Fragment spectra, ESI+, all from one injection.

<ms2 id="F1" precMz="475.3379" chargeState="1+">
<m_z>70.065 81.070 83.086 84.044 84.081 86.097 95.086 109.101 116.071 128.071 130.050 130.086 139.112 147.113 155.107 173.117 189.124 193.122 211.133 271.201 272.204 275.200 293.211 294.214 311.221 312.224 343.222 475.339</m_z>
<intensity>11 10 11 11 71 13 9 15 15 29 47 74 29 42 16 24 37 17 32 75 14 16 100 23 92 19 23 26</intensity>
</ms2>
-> Tentative composition C24H47N2O7+. Retention time: 3.0 min.
Annotated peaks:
70.065 C4H8N+
81.070 C6H9+
83.086 C6H11+
84.044 C4H6NO+
84.081 C5H10N+
86.097 C5H12N+
95.086 C7H11+
109.101 C8H13+
116.071 C5H10NO2+
128.071 C6H10NO2+
130.050 C5H8NO3+
130.086 C6H12NO2+
139.112 C9H15O+
147.113 C6H15N2O2+
155.107 C9H15O2+
173.117 C9H17O3+
189.124 C8H17N2O3+
193.122 C12H17O2+
211.133 C12H19O3+
271.201 C14H27N2O3+
311.221 C18H31O4+
343.222 C17H31N2O5+
475.339 C24H47N2O7+ (precursor)

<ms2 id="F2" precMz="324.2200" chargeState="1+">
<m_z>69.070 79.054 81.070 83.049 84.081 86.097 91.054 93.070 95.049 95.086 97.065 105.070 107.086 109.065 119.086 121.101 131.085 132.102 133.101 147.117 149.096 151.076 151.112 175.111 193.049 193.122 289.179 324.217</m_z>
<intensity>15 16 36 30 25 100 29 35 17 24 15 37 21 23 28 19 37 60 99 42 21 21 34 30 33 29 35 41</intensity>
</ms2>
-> By mass alone: 147.117 C11H15+, 133.101 C10H13+, 131.085 C10H11+, 119.086 C9H11+, 107.086 C8H11+, 105.070 C8H9+, 95.086 C7H11+, 93.070 C7H9+, 91.054 C7H7+, 86.097 C5H12N+, 84.081 C5H10N+, 81.070 C6H9+, 79.054 C6H7+, 69.070 C5H9+. Candidate ion formulas, none certain: C15H34NO4S+, score 0.23. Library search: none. Retention time: 2.8 min.

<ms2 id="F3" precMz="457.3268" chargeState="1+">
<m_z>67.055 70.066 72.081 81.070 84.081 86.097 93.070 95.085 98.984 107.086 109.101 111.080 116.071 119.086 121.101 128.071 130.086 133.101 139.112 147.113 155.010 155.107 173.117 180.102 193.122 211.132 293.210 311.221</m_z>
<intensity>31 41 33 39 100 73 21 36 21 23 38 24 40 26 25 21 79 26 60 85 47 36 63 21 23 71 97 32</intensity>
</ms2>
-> Tentative composition C24H45N2O6+. Retention time: 3.0 min.
Annotated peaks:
67.055 C5H7+
70.066 C4H8N+
72.081 C4H10N+
81.070 C6H9+
84.081 C5H10N+
86.097 C5H12N+
93.070 C7H9+
95.085 C7H11+
107.086 C8H11+
109.101 C8H13+
111.080 C7H11O+
116.071 C5H10NO2+
119.086 C9H11+
128.071 C6H10NO2+
130.086 C6H12NO2+
133.101 C10H13+
139.112 C9H15O+
147.113 C6H15N2O2+
155.107 C9H15O2+
173.117 C9H17O3+
180.102 C10H14NO2+
193.122 C12H17O2+
211.132 C12H19O3+
293.210 C18H29O3+
311.221 C18H31O4+

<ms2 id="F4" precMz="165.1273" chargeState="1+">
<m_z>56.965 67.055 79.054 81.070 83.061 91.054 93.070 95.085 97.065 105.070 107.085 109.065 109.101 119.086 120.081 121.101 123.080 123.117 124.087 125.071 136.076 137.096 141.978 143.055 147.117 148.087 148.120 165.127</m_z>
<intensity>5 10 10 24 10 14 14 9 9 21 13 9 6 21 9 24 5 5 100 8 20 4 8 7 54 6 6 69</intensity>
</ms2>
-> Ion formula C11H17O+; adduct and structure open. Possibly formed in the source. Retention time: 2.9 min.
Annotated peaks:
67.055 C5H7+ (C6H10O lost)
79.054 C6H7+ (C5H10O lost)
81.070 C6H9+ (C5H8O lost)
91.054 C7H7+ (C4H10O lost)
93.070 C7H9+ (C4H8O lost)
95.085 C7H11+ (C4H6O lost)
97.065 C6H9O+ (C5H8 lost)
105.070 C8H9+ (C3H8O lost)
107.085 C8H11+ (C3H6O lost)
109.065 C7H9O+ (C4H8 lost)
109.101 C8H13+ (C3H4O lost)
119.086 C9H11+ (C2H6O lost)
123.080 C8H11O+ (C3H6 lost)
123.117 C9H15+ (C2H2O lost)
137.096 C9H13O+ (C2H4 lost)
147.117 C11H15+ (H2O lost)
165.127 C11H17O+ (precursor)

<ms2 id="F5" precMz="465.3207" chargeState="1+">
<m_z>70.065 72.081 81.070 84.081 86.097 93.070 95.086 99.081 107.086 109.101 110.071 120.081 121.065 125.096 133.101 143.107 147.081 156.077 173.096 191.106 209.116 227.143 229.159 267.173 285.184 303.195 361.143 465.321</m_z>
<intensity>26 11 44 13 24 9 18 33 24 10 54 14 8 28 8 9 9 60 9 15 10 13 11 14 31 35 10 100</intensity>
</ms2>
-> By mass alone: 143.107 C8H15O2+, 133.101 C10H13+, 120.081 C8H10N+, 109.101 C8H13+, 107.086 C8H11+, 95.086 C7H11+, 93.070 C7H9+, 86.097 C5H12N+, 84.081 C5H10N+, 81.070 C6H9+, 72.081 C4H10N+, 70.065 C4H8N+. No confident formula. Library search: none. Retention time: 2.8 min.

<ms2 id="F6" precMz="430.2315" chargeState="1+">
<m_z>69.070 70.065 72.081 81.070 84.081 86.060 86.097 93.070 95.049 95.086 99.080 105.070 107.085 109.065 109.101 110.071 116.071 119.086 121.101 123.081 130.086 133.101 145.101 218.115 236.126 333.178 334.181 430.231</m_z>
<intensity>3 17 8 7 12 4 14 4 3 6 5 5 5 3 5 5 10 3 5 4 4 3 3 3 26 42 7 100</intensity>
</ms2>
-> By mass alone: 145.101 C11H13+, 133.101 C10H13+, 119.086 C9H11+, 116.071 C5H10NO2+, 109.101 C8H13+, 107.085 C8H11+, 105.070 C8H9+, 95.086 C7H11+, 93.070 C7H9+, 86.097 C5H12N+, 86.060 C4H8NO+, 84.081 C5H10N+, 81.070 C6H9+, 72.081 C4H10N+, 70.065 C4H8N+, 69.070 C5H9+. No confident formula. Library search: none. Retention time: 3.0 min.

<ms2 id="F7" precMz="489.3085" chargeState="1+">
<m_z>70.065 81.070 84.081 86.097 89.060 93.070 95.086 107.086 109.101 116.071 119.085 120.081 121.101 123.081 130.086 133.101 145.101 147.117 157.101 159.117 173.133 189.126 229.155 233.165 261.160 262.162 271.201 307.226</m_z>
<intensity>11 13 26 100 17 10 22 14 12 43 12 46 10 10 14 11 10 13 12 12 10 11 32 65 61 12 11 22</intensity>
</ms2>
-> Ion C26H41N4O5+, likely [M+H]+ of C26H40N4O5; structure open. A better scan would help confirm this. Retention time: 3.3 min.
Annotated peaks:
70.065 C4H8N+
81.070 C6H9+
84.081 C5H10N+
86.097 C5H12N+
93.070 C7H9+
95.086 C7H11+
107.086 C8H11+
109.101 C8H13+
116.071 C5H10NO2+
119.085 C9H11+
120.081 C8H10N+
123.081 C8H11O+
130.086 C6H12NO2+
133.101 C10H13+
145.101 C11H13+
147.117 C11H15+
157.101 C12H13+
159.117 C12H15+
173.133 C13H17+
189.126 C13H17O+
229.155 C11H21N2O3+
233.165 C14H21N2O+
261.160 C15H21N2O2+
271.201 C14H27N2O3+

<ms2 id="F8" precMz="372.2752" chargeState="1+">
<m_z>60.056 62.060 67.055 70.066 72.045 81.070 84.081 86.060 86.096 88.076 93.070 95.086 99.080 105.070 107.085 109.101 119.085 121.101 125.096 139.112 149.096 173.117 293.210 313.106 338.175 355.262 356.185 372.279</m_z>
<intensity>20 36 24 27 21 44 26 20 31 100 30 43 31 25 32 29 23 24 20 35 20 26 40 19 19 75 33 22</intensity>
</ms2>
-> Tentative composition C20H38NO5+. This spectrum alone may not be enough to confirm it. Retention time: 3.2 min.
Annotated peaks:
62.060 C2H8NO+
67.055 C5H7+
70.066 C4H8N+
72.045 C3H6NO+
81.070 C6H9+
84.081 C5H10N+
86.060 C4H8NO+
86.096 C5H12N+
88.076 C4H10NO+
93.070 C7H9+
95.086 C7H11+
99.080 C6H11O+
105.070 C8H9+
107.085 C8H11+
109.101 C8H13+
119.085 C9H11+
125.096 C8H13O+
139.112 C9H15O+
149.096 C10H13O+
173.117 C9H17O3+
293.210 C18H29O3+ (C2H9NO2 lost)

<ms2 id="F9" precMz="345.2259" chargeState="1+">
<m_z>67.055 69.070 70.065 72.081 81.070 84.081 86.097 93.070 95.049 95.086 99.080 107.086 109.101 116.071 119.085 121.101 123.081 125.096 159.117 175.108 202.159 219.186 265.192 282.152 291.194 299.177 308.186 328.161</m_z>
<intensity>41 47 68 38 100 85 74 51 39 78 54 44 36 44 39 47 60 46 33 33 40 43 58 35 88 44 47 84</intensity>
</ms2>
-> Losses from the precursor: 3 H2O to 291.194. By mass alone: 159.117 C12H15+, 119.085 C9H11+, 116.071 C5H10NO2+, 109.101 C8H13+, 107.086 C8H11+, 95.086 C7H11+, 93.070 C7H9+, 86.097 C5H12N+, 84.081 C5H10N+, 81.070 C6H9+, 72.081 C4H10N+, 70.065 C4H8N+, 69.070 C5H9+, 67.055 C5H7+. No confident formula. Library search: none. Retention time: 2.8 min.

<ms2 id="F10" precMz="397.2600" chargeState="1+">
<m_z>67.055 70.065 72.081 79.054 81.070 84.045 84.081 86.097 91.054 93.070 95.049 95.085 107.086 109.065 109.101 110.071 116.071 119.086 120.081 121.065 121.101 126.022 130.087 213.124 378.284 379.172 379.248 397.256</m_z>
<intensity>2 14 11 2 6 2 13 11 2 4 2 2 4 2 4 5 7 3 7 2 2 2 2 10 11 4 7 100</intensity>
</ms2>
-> Losses from the precursor: H2O to 379.248. By mass alone: 120.081 C8H10N+, 119.086 C9H11+, 116.071 C5H10NO2+, 109.101 C8H13+, 107.086 C8H11+, 95.085 C7H11+, 93.070 C7H9+, 91.054 C7H7+, 86.097 C5H12N+, 84.081 C5H10N+, 84.045 C4H6NO+, 81.070 C6H9+, 79.054 C6H7+, 72.081 C4H10N+, 70.065 C4H8N+, 67.055 C5H7+. Candidate ion formulas, none certain: C23H33N4O2+, score 0.30. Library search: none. Retention time: 2.8 min.

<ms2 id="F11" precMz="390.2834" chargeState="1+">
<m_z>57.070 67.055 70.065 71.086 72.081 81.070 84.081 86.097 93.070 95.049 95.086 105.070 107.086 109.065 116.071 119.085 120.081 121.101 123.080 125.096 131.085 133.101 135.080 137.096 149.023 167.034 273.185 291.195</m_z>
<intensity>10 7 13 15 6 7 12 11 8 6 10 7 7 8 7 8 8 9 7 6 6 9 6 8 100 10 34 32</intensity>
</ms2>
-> Tentative composition C20H40NO6+. A better scan would help confirm this. Retention time: 2.8 min.
Annotated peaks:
57.070 C4H9+
67.055 C5H7+
70.065 C4H8N+
71.086 C5H11+
72.081 C4H10N+
81.070 C6H9+
84.081 C5H10N+
86.097 C5H12N+
93.070 C7H9+
95.049 C6H7O+
95.086 C7H11+
105.070 C8H9+
107.086 C8H11+
109.065 C7H9O+
116.071 C5H10NO2+
119.085 C9H11+
120.081 C8H10N+
123.080 C8H11O+
125.096 C8H13O+
131.085 C10H11+
133.101 C10H13+
135.080 C9H11O+
137.096 C9H13O+
149.023 C8H5O3+
167.034 C8H7O4+
273.185 C18H25O2+
291.195 C18H27O3+ (C2H13NO3 lost)

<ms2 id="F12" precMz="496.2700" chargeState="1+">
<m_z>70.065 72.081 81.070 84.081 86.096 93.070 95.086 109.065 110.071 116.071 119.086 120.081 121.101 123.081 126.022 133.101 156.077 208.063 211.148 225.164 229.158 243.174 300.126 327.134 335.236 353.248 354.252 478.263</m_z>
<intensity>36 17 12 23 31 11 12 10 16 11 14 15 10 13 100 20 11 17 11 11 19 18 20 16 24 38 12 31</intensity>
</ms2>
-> Ion formula C26H42NO6S+; adduct and structure open. A better scan would help confirm this. Retention time: 2.9 min.
Annotated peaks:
70.065 C4H8N+
72.081 C4H10N+
81.070 C6H9+
84.081 C5H10N+
86.096 C5H12N+
93.070 C7H9+
95.086 C7H11+
109.065 C7H9O+
116.071 C5H10NO2+
119.086 C9H11+
120.081 C8H10N+
123.081 C8H11O+
126.022 C2H8NO3S+
133.101 C10H13+
208.063 C7H14NO4S+
211.148 C16H19+
225.164 C17H21+
229.158 C16H21O+
243.174 C17H23O+
300.126 C14H22NO4S+
335.236 C24H31O+
353.248 C24H33O2+
478.263 C26H40NO5S+ (H2O lost)

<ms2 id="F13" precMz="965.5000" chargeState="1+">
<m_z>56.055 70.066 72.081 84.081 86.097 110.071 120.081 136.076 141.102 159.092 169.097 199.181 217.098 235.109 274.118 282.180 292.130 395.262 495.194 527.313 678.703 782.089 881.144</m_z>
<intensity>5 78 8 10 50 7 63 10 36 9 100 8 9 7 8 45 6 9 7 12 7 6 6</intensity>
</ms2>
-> By mass alone: 159.092 C10H11N2+, 120.081 C8H10N+, 110.071 C5H8N3+, 86.097 C5H12N+, 84.081 C5H10N+, 72.081 C4H10N+, 70.066 C4H8N+. No confident formula. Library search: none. Retention time: 3.1 min.

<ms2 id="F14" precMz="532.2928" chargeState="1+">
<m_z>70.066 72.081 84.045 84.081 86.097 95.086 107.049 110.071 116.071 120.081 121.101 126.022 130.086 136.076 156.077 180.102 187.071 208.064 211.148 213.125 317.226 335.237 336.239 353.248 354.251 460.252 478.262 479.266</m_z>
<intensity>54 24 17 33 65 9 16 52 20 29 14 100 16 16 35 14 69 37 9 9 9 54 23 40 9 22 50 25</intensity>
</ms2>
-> Ion C26H46NO8S+, likely [M+H]+ of C26H45NO8S; structure open. Retention time: 2.9 min.
Annotated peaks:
70.066 C4H8N+
72.081 C4H10N+
84.045 C4H6NO+
84.081 C5H10N+
86.097 C5H12N+
95.086 C7H11+
107.049 C7H7O+
116.071 C5H10NO2+
120.081 C8H10N+
126.022 C2H8NO3S+
130.086 C6H12NO2+
136.076 C8H10NO+
180.102 C10H14NO2+
208.064 C7H14NO4S+
211.148 C16H19+
317.226 C24H29+
335.237 C24H31O+
353.248 C24H33O2+
460.252 C26H38NO4S+ (H8O4 lost)
478.262 C26H40NO5S+ (3 H2O lost)
479.266 C23H43O8S+ (C3H3N lost)
Structure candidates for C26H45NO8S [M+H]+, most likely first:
4% CC(CCC(=O)NCCS(=O)(=O)O)C1CCC2(O)C3C(O)CC4CC(O)CC(O)C4(C)C3CCC12C
3% CC(CCC(=O)NCCS(=O)(=O)O)C1CCC2C3C(O)C(O)C4CC(O)CCC4(C)C3CC(O)C12C (in silico)
3% CC(CCC(=O)NCCS(=O)(=O)O)C1C(O)CC2C3C(O)C(O)C4CC(O)CCC4(C)C3CCC21C (in silico)
90% none of these

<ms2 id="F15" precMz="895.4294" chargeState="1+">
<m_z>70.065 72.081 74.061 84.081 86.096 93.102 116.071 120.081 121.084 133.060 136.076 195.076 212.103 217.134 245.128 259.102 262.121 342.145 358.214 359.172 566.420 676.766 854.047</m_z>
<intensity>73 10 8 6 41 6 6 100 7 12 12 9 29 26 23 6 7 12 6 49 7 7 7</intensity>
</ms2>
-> Ion C42H59N10O12+, likely [M+H]+ of C42H58N10O12; structure open. Retention time: 2.9 min.
Annotated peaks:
70.065 C4H8N+
72.081 C4H10N+
74.061 C3H8NO+
84.081 C5H10N+
86.096 C5H12N+
116.071 C5H10NO2+
120.081 C8H10N+
133.060 C4H9N2O3+
136.076 C8H10NO+
195.076 C9H11N2O3+
212.103 C9H14N3O3+
217.134 C13H17N2O+
245.128 C14H17N2O2+

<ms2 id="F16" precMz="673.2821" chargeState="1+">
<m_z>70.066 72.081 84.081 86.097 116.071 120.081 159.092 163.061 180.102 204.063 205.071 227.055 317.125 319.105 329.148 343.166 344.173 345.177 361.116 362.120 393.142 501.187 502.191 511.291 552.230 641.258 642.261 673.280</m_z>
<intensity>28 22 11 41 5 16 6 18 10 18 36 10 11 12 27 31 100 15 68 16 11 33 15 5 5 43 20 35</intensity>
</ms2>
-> Losses from the precursor: CH4O to 641.258. By mass alone: 159.092 C10H11N2+, 120.081 C8H10N+, 116.071 C5H10NO2+, 86.097 C5H12N+, 84.081 C5H10N+, 72.081 C4H10N+, 70.066 C4H8N+. No confident formula. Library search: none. Retention time: 2.9 min.

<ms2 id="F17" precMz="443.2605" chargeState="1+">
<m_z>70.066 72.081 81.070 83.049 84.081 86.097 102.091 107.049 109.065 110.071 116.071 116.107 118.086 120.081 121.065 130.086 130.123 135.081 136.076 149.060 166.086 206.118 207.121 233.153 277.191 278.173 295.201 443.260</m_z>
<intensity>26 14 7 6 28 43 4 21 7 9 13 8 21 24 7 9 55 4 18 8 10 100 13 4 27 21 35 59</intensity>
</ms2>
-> By mass alone: 120.081 C8H10N+, 118.086 C5H12NO2+, 116.071 C5H10NO2+, 86.097 C5H12N+, 84.081 C5H10N+, 81.070 C6H9+, 72.081 C4H10N+, 70.066 C4H8N+. No confident formula. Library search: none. Retention time: 2.8 min.

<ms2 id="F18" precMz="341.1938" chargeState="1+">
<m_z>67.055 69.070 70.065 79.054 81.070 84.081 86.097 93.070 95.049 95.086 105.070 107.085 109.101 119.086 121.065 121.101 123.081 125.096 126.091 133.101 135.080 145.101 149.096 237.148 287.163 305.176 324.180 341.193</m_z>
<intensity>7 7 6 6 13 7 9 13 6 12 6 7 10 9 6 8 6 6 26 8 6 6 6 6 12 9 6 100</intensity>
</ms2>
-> Losses from the precursor: 3 H2O to 287.163. By mass alone: 145.101 C11H13+, 133.101 C10H13+, 119.086 C9H11+, 109.101 C8H13+, 107.085 C8H11+, 105.070 C8H9+, 95.086 C7H11+, 93.070 C7H9+, 86.097 C5H12N+, 84.081 C5H10N+, 81.070 C6H9+, 79.054 C6H7+, 70.065 C4H8N+, 69.070 C5H9+, 67.055 C5H7+. No confident formula. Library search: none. Retention time: 3.1 min.

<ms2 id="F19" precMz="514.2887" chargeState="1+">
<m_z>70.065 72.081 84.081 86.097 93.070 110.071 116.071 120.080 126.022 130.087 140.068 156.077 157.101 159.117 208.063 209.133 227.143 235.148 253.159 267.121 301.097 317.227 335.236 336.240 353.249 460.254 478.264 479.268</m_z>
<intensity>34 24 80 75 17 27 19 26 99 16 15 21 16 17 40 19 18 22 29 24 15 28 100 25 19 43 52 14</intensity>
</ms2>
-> By mass alone: 159.117 C12H15+, 157.101 C12H13+, 120.080 C8H10N+, 116.071 C5H10NO2+, 93.070 C7H9+, 86.097 C5H12N+, 84.081 C5H10N+, 72.081 C4H10N+, 70.065 C4H8N+. No confident formula. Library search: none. Retention time: 3.0 min.

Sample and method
Organism: Mus musculus
Acquired on: Q Exactive
Preparation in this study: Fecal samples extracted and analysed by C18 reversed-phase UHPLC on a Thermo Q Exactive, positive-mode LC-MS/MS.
Time: before sleep disruption
Latitude and longitude as deposited: 42.06 N, 87.67 W
Material: feces
Medium: regular chow diet
Method: C18 RP UHPLC, Q Exactive, positive mode
Strain: C57BL/6N
Treatment: sleep disruption
Data set: ONR MouseStudy
Accession: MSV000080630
